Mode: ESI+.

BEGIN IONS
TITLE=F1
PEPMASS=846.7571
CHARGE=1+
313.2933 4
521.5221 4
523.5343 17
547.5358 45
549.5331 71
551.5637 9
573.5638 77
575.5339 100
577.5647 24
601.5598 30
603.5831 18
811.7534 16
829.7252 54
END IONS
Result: Ion formula probably C53H100NO6+. RT 27.5 min.

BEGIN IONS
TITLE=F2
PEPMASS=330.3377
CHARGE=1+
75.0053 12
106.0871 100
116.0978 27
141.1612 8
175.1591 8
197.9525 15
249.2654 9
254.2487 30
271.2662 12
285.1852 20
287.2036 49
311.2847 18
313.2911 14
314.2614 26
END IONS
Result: The ion is C20H44NO2+. Some main peaks are unassigned, so the spectrum may be mixed. RT 27.2 min.

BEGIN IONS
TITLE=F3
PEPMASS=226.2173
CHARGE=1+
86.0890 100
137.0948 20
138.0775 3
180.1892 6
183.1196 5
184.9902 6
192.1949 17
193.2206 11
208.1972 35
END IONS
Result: Ion formula probably C14H28NO+. A better scan would help confirm this. Some main peaks are unassigned, so the spectrum may be mixed. RT 27.1 min.

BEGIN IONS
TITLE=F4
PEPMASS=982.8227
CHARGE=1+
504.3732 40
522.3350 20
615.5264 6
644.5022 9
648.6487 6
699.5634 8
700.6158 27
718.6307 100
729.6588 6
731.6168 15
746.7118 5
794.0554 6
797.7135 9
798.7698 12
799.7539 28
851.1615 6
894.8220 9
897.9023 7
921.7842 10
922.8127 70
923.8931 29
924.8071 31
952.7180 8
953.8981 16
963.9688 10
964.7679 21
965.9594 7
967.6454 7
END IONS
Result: The ion is C58H113NO8P+. Another ion of the same compound would help confirm this. RT 27.1 min.

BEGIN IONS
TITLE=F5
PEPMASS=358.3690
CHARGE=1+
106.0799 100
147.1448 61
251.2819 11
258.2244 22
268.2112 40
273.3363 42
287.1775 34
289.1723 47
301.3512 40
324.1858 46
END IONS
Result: Ion formula probably C22H48NO2+. Some main peaks are unassigned, so the spectrum may be mixed. RT 27.6 min.

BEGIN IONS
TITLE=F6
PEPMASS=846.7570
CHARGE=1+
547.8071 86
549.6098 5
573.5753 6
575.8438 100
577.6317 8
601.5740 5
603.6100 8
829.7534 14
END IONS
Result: The ion is C53H100NO6+. A better scan would help confirm this. Some main peaks are unassigned, so the spectrum may be mixed. RT 27.3 min.

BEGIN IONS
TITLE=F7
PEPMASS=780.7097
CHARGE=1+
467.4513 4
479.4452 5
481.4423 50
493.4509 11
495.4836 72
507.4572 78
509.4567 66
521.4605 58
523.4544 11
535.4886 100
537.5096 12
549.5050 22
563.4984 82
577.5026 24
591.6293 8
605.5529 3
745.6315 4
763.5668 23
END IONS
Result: The ion is C48H94NO6+. RT 27.0 min.

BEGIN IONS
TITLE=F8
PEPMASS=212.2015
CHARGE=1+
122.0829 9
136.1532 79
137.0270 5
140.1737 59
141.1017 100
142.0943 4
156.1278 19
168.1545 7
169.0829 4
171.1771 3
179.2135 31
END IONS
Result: Ion formula probably C13H26NO+. Some main peaks are unassigned, so the spectrum may be mixed. RT 27.1 min.

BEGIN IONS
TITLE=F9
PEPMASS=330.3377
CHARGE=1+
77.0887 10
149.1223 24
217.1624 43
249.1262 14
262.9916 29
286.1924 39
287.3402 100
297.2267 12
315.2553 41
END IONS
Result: Ion formula probably C20H44NO2+. Some main peaks are unassigned, so the spectrum may be mixed. RT 27.3 min.

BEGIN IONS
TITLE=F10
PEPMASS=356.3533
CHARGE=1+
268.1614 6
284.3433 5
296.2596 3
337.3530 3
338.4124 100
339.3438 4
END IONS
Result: The ion is C22H46NO2+. Some main peaks are unassigned, so the spectrum may be mixed. RT 27.5 min.

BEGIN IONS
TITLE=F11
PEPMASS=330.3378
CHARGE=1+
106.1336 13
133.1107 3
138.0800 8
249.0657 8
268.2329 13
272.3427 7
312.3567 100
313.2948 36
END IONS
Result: Ion formula probably C20H44NO2+. Some main peaks are unassigned, so the spectrum may be mixed. RT 26.8 min.

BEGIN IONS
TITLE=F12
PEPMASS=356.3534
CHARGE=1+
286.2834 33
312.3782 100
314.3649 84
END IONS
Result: The ion is C22H46NO2+. RT 27.1 min.

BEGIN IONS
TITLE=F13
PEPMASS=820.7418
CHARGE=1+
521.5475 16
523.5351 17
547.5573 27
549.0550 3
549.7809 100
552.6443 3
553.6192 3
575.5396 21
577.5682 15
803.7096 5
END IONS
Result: Ion formula probably C51H98NO6+. Some main peaks are unassigned, so the spectrum may be mixed. RT 27.4 min.

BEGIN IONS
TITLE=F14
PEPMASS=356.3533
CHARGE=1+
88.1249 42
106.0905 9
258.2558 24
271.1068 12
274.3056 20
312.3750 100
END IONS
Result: The ion is C22H46NO2+. Some main peaks are unassigned, so the spectrum may be mixed. RT 27.0 min.

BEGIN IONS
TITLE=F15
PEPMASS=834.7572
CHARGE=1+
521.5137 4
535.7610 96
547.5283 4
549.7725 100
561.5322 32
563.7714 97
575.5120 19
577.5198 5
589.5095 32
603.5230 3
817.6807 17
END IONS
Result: Ion formula probably C52H100NO6+. Some main peaks are unassigned, so the spectrum may be mixed. RT 27.5 min.

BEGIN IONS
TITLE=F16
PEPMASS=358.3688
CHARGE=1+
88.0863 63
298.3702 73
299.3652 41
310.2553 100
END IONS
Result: The ion is C22H48NO2+. Some main peaks are unassigned, so the spectrum may be mixed. RT 27.1 min.

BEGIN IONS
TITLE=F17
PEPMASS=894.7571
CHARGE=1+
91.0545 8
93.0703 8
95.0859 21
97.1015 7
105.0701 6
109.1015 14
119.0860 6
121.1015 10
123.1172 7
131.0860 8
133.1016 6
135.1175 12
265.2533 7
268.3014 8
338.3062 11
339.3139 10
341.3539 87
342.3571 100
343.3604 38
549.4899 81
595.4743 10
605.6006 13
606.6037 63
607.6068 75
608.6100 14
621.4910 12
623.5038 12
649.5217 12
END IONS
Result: The ion is C57H100NO6+. RT 27.0 min.

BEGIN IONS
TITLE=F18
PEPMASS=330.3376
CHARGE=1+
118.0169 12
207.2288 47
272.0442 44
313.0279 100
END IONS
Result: The ion is C20H44NO2+. Some main peaks are unassigned, so the spectrum may be mixed. RT 27.5 min.

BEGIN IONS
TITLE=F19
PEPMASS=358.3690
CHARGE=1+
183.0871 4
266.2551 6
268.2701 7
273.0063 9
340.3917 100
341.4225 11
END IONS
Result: Ion formula probably C22H48NO2+. RT 27.2 min.

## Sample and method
Species: Homo sapiens
MS platform: LTQ Orbitrap Velos
Preparation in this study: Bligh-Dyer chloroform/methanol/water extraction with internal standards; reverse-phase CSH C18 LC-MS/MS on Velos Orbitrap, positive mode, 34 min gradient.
Run details: material: cells; time: 48 h; treatment: viral protein NSP11 plasmid; strain: HEK293T
Dataset: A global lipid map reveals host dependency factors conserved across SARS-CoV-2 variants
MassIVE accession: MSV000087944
